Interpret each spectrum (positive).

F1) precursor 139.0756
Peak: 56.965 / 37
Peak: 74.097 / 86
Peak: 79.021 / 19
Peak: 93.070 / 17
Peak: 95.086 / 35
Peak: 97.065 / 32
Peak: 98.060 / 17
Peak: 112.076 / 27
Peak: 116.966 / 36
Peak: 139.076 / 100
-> Tentative composition C8H11O2+. This spectrum alone may not be enough to confirm it. RT 2.7 min.

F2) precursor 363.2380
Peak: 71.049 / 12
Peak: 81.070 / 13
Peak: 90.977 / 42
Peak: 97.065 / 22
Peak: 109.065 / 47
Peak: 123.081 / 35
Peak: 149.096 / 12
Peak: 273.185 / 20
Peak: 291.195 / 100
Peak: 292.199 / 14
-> C18H35O7+; most likely C18H34O7 as [M+H]+. No structure assigned. RT 2.7 min.
Peak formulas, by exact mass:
71.049 = C4H7O+
81.070 = C6H9+
97.065 = C6H9O+
109.065 = C7H9O+
149.096 = C10H13O+
273.185 = C18H25O2+ loss of H10O5
291.195 = C18H27O3+ loss of H8O4

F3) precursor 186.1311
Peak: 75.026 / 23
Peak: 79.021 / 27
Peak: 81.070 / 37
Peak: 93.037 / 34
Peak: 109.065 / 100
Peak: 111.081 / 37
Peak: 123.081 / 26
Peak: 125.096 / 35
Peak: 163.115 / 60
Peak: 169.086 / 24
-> Fragments with one fitting formula: 81.070 C6H9+. RT 2.7 min.

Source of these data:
Sample metadata: a blank or control run
Repository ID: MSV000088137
